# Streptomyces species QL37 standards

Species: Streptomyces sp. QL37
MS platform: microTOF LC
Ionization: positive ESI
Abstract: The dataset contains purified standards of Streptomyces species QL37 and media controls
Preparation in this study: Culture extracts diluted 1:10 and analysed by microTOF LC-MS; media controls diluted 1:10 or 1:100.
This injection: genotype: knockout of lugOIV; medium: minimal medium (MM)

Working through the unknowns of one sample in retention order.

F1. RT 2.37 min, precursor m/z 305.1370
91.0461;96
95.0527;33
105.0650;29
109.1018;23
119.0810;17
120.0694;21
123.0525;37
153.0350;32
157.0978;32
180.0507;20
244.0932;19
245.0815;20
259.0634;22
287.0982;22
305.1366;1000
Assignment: Best ion formula, uncertain: C15H22NaO5+. Another ion of the same compound would help confirm this.

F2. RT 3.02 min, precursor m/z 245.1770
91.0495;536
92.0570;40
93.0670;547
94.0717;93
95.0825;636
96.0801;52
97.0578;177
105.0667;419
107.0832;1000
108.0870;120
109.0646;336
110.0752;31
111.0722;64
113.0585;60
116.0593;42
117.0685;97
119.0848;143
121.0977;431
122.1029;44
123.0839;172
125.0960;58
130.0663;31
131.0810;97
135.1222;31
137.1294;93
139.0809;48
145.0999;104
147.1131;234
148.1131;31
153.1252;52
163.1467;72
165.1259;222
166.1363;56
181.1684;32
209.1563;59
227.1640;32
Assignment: The ion is C13H25O4+. Another ion of the same compound would help confirm this. Much of the strong signal is not assigned to this ion.

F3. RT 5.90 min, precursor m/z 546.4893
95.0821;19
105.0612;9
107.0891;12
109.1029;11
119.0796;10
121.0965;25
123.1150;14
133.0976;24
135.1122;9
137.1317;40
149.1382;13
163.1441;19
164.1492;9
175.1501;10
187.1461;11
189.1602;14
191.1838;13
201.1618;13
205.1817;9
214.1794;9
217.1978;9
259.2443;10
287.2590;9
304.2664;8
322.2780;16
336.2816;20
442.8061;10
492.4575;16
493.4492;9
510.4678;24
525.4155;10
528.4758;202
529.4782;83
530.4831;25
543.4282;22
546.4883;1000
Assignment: Best ion formula, uncertain: C35H64NO3+.
Peak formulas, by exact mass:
109.1029 C8H13+
123.1150 C9H15+
137.1317 C10H17+
175.1501 C13H19+
187.1461 C14H19+
201.1618 C15H21+
214.1794 C12H24NO2+
259.2443 C19H31+
287.2590 C17H35O3+
304.2664 C20H34NO+
492.4575 C35H58N+ loss of 3 H2O
510.4678 C35H60NO+ loss of 2 H2O
528.4758 C35H62NO2+ loss of H2O
546.4883 C35H64NO3+ precursor

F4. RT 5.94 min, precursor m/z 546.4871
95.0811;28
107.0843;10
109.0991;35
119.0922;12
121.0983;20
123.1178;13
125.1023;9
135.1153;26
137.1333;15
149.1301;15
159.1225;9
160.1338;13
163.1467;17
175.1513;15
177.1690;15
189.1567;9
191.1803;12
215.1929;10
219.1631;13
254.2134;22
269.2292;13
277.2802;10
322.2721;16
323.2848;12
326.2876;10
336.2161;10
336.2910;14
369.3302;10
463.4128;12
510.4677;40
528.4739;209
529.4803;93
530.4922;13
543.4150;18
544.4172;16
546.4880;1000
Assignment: Best ion formula, uncertain: C35H64NO3+. A better scan would help confirm this.
Peak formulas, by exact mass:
107.0843 C8H11+
123.1178 C9H15+
135.1153 C10H15+
137.1333 C10H17+
160.1338 C8H18NO2+
163.1467 C12H19+
191.1803 C14H23+
254.2134 C15H28NO2+
269.2292 C20H29+
322.2721 C20H36NO2+
336.2910 C21H38NO2+
463.4128 C30H55O3+ loss of C5H9N
510.4677 C35H60NO+ loss of 2 H2O
528.4739 C35H62NO2+ loss of H2O
546.4880 C35H64NO3+ precursor

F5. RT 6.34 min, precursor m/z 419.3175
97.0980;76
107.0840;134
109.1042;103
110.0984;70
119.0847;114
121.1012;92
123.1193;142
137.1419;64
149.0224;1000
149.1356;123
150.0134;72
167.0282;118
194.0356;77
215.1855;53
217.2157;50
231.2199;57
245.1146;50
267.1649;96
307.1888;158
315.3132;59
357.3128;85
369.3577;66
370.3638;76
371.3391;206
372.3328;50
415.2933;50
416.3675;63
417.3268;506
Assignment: Best ion formula, uncertain: C26H43O4+. Class: Benzene and substituted derivatives.
Peak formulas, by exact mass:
107.0840 C8H11+
119.0847 C9H11+
121.1012 C9H13+
149.0224 C8H5O3+
217.2157 C13H29O2+
307.1888 C18H27O4+
357.3128 C25H41O+ loss of CH2O3

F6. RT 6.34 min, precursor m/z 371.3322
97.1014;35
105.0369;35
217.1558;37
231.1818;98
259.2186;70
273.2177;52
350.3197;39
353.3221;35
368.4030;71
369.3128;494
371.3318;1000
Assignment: Candidate ion formulas, none certain: C26H43O+ (score 0.83, explains 40%); C21H43N2O3+ (score 0.13, explains 60%). Assuming C26H43O+: assigned ions: 353.3221 C26H41+, 97.1014 C7H13+.

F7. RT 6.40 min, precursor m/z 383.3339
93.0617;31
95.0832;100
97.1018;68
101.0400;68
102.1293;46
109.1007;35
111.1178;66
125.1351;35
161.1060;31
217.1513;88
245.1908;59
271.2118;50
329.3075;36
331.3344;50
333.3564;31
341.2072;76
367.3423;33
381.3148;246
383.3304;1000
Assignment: Low-mass fragments fit 111.1178 C8H15+, 102.1293 C6H16N+, 97.1018 C7H13+.

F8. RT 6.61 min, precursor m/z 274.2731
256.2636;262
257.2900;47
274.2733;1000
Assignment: Tentatively Lauryldiethanolamine, CCCCCCCCCCCCN(CCO)CCO or a related isomer (C16H35NO2, [M+H]+). A better scan would help confirm this.
Peak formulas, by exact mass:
256.2636 C16H34NO+ loss of H2O
274.2733 C16H36NO2+ precursor
Ranked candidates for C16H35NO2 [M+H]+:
Lauryldiethanolamine, CCCCCCCCCCCCN(CCO)CCO 0.62
none of these 0.38
